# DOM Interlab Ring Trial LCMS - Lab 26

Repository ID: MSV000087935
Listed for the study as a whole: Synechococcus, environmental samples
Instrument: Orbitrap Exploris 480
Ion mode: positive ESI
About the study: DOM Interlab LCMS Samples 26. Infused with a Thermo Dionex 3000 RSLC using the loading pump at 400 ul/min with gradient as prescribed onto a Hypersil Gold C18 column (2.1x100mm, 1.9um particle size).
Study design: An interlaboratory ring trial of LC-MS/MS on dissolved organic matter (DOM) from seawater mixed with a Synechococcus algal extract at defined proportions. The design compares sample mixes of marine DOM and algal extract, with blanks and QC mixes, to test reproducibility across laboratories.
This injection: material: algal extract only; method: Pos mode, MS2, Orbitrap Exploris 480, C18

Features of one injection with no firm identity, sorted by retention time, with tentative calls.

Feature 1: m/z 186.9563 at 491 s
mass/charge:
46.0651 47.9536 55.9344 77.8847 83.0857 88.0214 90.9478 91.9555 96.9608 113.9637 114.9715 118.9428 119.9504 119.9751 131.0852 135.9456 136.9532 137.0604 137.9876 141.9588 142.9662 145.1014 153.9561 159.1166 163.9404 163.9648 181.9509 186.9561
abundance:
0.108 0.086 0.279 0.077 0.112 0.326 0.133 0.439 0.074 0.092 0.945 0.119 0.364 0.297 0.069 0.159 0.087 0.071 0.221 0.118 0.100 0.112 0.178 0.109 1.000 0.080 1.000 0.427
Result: Reads as inorganic or metal-containing ion. Confidence 0.80.

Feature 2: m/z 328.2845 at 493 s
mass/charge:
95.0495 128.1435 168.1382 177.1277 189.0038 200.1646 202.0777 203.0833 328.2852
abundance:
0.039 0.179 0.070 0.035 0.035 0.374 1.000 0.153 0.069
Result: Tentative composition C19H38NO3+. A better scan would help confirm this. Some main peaks are unassigned, so the spectrum may be mixed.

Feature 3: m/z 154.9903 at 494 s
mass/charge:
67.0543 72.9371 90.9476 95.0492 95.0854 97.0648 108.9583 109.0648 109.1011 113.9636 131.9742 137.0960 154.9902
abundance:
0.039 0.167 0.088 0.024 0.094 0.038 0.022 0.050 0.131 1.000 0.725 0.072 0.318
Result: Probably not a sample metabolite as such: iron adduct ion, FeC4H7N2O+. Confidence 0.92.

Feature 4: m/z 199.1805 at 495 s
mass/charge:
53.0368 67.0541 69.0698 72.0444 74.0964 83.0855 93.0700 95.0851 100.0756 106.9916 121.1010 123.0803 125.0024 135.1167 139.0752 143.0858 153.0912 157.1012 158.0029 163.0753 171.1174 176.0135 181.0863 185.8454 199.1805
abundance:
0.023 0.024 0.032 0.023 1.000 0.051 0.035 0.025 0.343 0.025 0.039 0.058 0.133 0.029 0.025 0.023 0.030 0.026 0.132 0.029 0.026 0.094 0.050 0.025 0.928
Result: Tentatively 3-cyclohexyl-1,1-diethylurea, CCN(CC)C(=O)NC1CCCCC1 or a related isomer (C11H22N2O, [M+H]+). Class: Organic carbonic acids and derivatives. Confidence 0.50.
Chance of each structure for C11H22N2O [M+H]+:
  0.47 3-cyclohexyl-1,1-diethylurea, CCN(CC)C(=O)NC1CCCCC1
  0.53 not listed
Fragment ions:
  74.0964: C4H12N+
  83.0855: C6H11+
  100.0756: C5H10NO+ (C6H13N lost)
  199.1805: C11H23N2O+ precursor

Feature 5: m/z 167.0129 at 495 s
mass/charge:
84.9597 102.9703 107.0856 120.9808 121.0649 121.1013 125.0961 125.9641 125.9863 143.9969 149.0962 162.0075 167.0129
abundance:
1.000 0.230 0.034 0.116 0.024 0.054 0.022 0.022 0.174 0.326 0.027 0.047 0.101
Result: Reads as inorganic or metal-containing ion. Confidence 0.80.

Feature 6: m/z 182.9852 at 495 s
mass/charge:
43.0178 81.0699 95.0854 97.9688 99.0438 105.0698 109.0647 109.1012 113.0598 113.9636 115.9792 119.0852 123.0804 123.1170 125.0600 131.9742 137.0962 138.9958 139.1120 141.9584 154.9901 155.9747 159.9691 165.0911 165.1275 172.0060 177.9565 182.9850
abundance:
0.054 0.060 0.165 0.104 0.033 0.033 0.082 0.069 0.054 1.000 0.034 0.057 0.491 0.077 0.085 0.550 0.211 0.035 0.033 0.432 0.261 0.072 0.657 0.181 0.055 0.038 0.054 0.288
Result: Reads as inorganic or metal-containing ion. A better scan would help confirm this. Confidence 0.78.

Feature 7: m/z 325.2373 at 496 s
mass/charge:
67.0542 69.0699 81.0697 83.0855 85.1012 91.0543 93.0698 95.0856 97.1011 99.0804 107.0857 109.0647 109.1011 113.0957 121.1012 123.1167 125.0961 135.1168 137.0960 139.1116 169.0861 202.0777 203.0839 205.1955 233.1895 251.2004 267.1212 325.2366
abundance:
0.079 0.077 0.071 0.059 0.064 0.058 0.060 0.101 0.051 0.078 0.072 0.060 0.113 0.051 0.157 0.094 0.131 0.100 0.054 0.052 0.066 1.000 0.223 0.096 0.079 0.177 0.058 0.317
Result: Tentative composition C19H33O4+.

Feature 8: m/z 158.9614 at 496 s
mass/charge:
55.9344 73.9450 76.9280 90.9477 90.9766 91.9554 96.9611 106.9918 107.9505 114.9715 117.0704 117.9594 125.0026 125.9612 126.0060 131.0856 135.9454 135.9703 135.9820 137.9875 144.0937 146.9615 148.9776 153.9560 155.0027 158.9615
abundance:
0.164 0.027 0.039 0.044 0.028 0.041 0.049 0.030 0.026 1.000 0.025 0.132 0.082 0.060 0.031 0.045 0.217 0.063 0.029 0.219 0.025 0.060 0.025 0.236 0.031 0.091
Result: Reads as inorganic or metal-containing ion. Confidence 0.80.
